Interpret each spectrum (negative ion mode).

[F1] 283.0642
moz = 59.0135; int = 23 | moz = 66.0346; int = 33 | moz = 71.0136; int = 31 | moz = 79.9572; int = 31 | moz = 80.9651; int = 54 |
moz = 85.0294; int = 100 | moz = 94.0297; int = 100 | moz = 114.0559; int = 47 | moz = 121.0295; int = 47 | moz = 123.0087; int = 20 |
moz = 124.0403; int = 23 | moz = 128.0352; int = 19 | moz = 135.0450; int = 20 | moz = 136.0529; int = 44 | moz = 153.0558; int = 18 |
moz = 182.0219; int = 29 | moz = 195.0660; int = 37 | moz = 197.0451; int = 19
Low-mass fragments fit 153.0558 C8H9O3-, 128.0352 C5H6NO3-, 85.0294 C4H5O2-, 71.0136 C3H3O2-, 66.0346 C4H4N-, 59.0135 C2H3O2-. Observed at 576 s. Energy setting: 77.

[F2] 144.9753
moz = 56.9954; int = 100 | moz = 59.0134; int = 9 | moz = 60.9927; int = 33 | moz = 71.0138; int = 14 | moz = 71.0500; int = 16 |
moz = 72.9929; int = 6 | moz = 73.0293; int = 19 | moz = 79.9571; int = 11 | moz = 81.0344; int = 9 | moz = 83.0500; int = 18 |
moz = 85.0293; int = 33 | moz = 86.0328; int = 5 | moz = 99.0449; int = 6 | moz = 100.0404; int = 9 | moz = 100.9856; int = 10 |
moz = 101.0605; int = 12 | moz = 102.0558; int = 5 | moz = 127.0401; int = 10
Low-mass fragments fit 72.9929 C2HO3-. Observed at 578 s. Energy setting: 77.

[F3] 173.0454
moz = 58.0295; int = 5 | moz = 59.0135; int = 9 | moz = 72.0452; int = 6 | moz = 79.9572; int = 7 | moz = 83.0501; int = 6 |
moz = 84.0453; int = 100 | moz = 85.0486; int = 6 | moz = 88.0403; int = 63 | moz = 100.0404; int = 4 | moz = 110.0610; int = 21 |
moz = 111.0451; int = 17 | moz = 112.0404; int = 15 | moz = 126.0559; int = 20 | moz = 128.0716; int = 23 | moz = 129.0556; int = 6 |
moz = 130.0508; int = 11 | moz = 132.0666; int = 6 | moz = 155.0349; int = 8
Composition C7H9O5-; not identified further. Some main peaks are unassigned, so the spectrum may be mixed. Observed at 578 s. Energy setting: 77.

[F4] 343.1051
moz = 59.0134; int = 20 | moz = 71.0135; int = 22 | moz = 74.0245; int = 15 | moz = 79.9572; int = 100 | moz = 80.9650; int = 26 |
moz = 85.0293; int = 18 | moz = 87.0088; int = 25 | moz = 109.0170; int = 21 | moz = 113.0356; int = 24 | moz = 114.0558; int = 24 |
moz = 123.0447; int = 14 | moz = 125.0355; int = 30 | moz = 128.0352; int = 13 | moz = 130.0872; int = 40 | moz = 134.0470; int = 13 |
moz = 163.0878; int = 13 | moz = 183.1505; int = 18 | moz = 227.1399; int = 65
Low-mass fragments fit 134.0470 C5H4N5-, 130.0872 C6H12NO2-, 128.0352 C5H6NO3-, 125.0355 C5H5N2O2-, 123.0447 C7H7O2-, 114.0558 C5H8NO2-, 113.0356 C4H5N2O2-, 87.0088 C3H3O3-, 85.0293 C4H5O2-, 74.0245 C2H4NO2-, 71.0135 C3H3O2-, 59.0134 C2H3O2-. The spectrum may be mixed. Observed at 580 s. Energy setting: 77.

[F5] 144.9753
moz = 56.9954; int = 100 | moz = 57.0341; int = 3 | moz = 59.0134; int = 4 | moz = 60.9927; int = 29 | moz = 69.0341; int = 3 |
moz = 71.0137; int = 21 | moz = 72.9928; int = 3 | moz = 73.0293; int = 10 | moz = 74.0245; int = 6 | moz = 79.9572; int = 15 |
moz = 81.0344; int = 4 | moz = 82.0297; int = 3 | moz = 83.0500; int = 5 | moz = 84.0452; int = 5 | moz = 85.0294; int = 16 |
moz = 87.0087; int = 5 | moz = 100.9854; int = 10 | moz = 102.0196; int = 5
Unknown. Observed at 623 s. Energy setting: 77.

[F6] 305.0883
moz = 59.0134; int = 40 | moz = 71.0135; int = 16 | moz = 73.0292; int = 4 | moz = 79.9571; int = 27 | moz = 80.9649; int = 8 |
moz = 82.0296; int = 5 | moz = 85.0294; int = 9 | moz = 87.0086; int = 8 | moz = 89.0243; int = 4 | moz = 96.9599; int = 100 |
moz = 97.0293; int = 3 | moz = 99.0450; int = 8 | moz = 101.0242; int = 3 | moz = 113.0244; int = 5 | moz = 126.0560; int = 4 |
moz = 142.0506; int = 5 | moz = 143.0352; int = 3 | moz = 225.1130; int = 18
Ion formula probably C12H17O9-. This ion alone may not settle the call. Some main peaks are unassigned, so the spectrum may be mixed. The spectrum may be mixed. Observed at 629 s. Energy setting: 77.

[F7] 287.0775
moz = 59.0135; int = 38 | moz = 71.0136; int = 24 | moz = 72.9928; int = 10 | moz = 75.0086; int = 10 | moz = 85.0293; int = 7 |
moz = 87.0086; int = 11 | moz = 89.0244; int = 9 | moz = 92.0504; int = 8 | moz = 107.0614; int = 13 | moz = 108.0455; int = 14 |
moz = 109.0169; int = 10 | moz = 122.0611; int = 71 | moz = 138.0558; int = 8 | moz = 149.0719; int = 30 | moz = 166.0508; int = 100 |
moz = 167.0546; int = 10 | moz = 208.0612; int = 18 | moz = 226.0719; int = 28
Low-mass fragments fit 138.0558 C7H8NO2-, 122.0611 C7H8NO-, 108.0455 C6H6NO-, 107.0614 C6H7N2-, 92.0504 C6H6N-, 89.0244 C3H5O3-, 87.0086 C3H3O3-, 85.0293 C4H5O2-, 75.0086 C2H3O3-, 72.9928 C2HO3-, 71.0136 C3H3O2-, 59.0135 C2H3O2-. The spectrum may be mixed. Observed at 666 s. Energy setting: 77.

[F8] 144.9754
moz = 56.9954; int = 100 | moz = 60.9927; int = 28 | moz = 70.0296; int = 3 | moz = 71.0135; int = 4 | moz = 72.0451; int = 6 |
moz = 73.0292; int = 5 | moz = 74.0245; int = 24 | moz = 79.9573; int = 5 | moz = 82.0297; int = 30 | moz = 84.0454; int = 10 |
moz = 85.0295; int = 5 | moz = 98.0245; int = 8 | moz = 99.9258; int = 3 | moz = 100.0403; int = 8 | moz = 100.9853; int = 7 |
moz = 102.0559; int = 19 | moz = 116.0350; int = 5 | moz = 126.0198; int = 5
Not annotated. Observed at 669 s. Energy setting: 77.

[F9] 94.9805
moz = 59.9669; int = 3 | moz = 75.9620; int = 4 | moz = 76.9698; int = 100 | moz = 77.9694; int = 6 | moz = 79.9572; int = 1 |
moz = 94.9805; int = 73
Reads as inorganic or metal-containing ion. This scan alone may not settle the call. Observed at 698 s. Energy setting: 77.

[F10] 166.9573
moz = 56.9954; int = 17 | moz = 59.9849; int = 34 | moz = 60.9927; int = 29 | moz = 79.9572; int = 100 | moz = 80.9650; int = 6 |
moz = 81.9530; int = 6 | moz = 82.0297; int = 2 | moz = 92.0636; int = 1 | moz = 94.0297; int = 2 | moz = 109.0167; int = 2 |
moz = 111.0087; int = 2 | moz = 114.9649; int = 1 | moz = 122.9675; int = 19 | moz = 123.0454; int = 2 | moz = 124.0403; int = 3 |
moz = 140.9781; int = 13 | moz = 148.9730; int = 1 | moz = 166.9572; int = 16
Reads as inorganic or metal-containing ion. Observed at 701 s. Energy setting: 77.

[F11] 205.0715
moz = 59.0134; int = 17; assignment = C2H3O2- | moz = 69.0343; int = 9; assignment = C4H5O- | moz = 71.0136; int = 15; assignment = C3H3O2- | moz = 71.0499; int = 37; assignment = C4H7O- | moz = 73.0292; int = 18; assignment = C3H5O2- |
moz = 79.9572; int = 18 | moz = 83.0500; int = 19; assignment = C5H7O- | moz = 85.0294; int = 12; assignment = C4H5O2- | moz = 95.0501; int = 13; assignment = C6H7O- | moz = 97.0293; int = 14; assignment = C5H5O2- |
moz = 115.0399; int = 100; assignment = C5H7O3- (C3H6O3 lost) | moz = 120.0453; int = 7 | moz = 147.0325; int = 10 | moz = 160.0403; int = 63 | moz = 161.0447; int = 8 |
moz = 162.0559; int = 47 | moz = 166.0541; int = 8 | moz = 205.0716; int = 21; assignment = precursor
Likely formula C8H14O6 ([M-H]-, ion C8H13O6-). Observed at 705 s. Energy setting: 77.

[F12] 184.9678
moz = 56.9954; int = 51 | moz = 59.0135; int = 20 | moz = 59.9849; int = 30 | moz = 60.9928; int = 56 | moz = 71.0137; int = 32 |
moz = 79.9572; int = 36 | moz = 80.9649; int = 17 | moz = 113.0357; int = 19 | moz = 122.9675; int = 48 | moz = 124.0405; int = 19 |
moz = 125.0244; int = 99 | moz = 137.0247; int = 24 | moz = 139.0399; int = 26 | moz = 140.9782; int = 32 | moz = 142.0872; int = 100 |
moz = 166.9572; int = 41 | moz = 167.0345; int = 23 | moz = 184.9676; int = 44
Precursor loses H2O to 166.9572, CO2 to 140.9782. Observed at 709 s. Energy setting: 77.

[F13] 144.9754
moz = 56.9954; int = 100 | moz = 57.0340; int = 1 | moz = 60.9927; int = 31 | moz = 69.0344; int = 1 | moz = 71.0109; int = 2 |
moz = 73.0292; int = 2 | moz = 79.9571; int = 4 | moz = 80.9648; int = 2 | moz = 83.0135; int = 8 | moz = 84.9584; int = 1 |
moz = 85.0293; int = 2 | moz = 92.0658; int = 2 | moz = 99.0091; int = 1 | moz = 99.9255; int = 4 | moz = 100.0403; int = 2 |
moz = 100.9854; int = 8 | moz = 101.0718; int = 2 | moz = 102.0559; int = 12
Not annotated. Observed at 712 s. Energy setting: 77.

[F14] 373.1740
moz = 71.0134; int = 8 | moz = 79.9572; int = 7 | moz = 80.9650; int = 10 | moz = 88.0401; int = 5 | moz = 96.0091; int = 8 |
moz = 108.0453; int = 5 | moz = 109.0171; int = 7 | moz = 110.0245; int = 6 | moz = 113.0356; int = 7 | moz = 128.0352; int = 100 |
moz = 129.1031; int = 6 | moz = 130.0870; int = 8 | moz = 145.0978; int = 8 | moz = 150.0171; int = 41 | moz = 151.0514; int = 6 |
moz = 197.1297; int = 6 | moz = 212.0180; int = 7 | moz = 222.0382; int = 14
Low-mass fragments fit 145.0978 C6H13N2O2-, 130.0870 C6H12NO2-, 129.1031 C6H13N2O-, 128.0352 C5H6NO3-, 113.0356 C4H5N2O2-, 110.0245 C5H4NO2-, 108.0453 C6H6NO-, 96.0091 C4H2NO2-, 88.0401 C3H6NO2-, 71.0134 C3H3O2-. Ranked ion formulas (unconfirmed): C16H21N8O3- 0.15. The spectrum may be mixed. Observed at 715 s. Energy setting: 77.

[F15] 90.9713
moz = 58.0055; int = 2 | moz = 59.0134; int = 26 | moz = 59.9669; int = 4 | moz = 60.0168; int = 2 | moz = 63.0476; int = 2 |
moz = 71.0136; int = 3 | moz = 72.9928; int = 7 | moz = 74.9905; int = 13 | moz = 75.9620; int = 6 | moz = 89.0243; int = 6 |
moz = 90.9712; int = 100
No confident match or formula. Observed at 716 s. Energy setting: 77.

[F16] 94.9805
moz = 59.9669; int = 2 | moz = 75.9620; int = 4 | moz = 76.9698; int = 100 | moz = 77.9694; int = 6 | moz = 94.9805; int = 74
Reads as inorganic or metal-containing ion. This scan alone may not settle the call. Observed at 719 s. Energy setting: 77.

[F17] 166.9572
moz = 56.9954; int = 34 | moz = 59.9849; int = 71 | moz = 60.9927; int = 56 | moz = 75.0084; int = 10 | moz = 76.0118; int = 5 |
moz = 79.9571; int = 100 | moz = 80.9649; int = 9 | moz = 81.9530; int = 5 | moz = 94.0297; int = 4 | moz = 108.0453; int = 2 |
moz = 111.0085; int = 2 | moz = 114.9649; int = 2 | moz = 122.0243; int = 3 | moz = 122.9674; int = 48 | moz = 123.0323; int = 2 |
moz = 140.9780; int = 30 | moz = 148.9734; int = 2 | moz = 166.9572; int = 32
Reads as inorganic or metal-containing ion. Observed at 745 s. Energy setting: 77.

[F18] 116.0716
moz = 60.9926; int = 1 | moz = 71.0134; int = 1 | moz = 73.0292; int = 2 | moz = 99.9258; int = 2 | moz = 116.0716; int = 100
Likely formula C5H11NO2 ([M-H]-, ion C5H10NO2-). Observed at 748 s. Energy setting: 77.

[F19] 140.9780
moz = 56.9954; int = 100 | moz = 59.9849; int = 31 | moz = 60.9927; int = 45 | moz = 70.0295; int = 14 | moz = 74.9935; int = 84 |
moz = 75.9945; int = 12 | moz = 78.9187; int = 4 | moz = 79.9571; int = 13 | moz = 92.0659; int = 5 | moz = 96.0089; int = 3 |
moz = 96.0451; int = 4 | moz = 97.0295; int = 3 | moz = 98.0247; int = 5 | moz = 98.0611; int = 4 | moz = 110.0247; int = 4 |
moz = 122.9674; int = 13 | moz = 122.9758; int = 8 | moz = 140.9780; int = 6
Precursor loses H2O to 122.9674. Observed at 749 s. Energy setting: 77.

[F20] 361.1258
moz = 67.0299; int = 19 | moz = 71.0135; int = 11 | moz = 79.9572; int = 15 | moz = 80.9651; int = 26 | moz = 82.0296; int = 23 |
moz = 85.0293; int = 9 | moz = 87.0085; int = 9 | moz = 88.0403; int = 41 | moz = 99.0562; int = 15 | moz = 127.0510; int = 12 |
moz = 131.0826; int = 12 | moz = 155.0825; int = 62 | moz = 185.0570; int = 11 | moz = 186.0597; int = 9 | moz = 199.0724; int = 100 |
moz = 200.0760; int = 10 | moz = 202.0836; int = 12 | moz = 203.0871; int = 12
Precursor loses C6H10O5 to 199.0724. Low-mass fragments fit 155.0825 C7H11N2O2-, 131.0826 C5H11N2O2-, 127.0510 C5H7N2O2-, 99.0562 C4H7N2O-, 88.0403 C3H6NO2-, 87.0085 C3H3O3-, 85.0293 C4H5O2-, 82.0296 C4H4NO-, 71.0135 C3H3O2-, 67.0299 C3H3N2-. Ranked ion formulas (unconfirmed): C15H25N2O4S2- 0.39; C14H21N2O9- 0.16. Observed at 751 s. Energy setting: 77.

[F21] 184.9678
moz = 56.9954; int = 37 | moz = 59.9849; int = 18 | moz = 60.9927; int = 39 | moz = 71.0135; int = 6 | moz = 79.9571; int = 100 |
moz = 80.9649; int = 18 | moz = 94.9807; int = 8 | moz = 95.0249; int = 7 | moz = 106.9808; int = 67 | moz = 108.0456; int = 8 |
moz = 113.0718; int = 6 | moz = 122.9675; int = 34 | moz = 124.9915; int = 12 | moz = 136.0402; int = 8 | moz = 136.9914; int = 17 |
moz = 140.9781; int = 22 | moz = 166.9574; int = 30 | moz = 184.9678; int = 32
Reads as inorganic or metal-containing ion. Observed at 752 s. Energy setting: 77.

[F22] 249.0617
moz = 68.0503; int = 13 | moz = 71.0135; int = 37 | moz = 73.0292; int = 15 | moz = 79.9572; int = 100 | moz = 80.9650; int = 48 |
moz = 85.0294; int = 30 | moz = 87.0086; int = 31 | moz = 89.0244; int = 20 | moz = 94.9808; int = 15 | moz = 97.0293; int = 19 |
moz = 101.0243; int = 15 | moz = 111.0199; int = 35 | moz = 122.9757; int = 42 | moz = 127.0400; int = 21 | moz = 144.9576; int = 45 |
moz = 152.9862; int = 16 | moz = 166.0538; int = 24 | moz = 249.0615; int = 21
Precursor loses C6H10O5 to 87.0086, C6H8O6 to 73.0292. Low-mass fragments fit 127.0400 C6H7O3-, 111.0199 C4H3N2O2-, 101.0243 C4H5O3-, 97.0293 C5H5O2-, 89.0244 C3H5O3-, 87.0086 C3H3O3-, 85.0294 C4H5O2-, 73.0292 C3H5O2-, 71.0135 C3H3O2-, 68.0503 C4H6N-. Possible markers: 89.0244 (lactate). Observed at 757 s. Energy setting: 77.

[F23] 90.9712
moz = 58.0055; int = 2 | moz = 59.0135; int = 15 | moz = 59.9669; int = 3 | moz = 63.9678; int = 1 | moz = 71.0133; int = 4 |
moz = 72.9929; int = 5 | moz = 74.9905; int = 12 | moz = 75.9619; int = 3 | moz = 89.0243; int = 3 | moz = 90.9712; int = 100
Unassigned. Observed at 759 s. Energy setting: 77.

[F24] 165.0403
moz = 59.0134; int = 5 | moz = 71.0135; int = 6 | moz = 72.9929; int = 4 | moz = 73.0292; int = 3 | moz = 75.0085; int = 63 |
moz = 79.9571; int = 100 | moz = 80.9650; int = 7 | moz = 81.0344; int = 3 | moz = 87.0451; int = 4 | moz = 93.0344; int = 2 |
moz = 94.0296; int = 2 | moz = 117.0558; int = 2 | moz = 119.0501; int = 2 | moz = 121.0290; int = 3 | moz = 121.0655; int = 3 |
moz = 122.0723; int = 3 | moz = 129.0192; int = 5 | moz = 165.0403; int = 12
Composition C5H9O6-; not identified further. Some main peaks are unassigned, so the spectrum may be mixed. Observed at 759 s. Energy setting: 77.

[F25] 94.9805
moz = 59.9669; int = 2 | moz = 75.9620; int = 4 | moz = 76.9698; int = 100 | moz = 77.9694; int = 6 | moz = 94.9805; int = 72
Reads as inorganic or metal-containing ion. This scan alone may not settle the call. Observed at 763 s. Energy setting: 77.

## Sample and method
Study organism: Mus musculus
MS platform: Thermo Q Exactive Orbitrap
Run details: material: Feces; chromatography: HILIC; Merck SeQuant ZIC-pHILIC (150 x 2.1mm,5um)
Title: Human to mouse microbiota transfer model demonstrates disease-modifying effects of the short-chain fatty acid biotherapy modified microbiota
Repository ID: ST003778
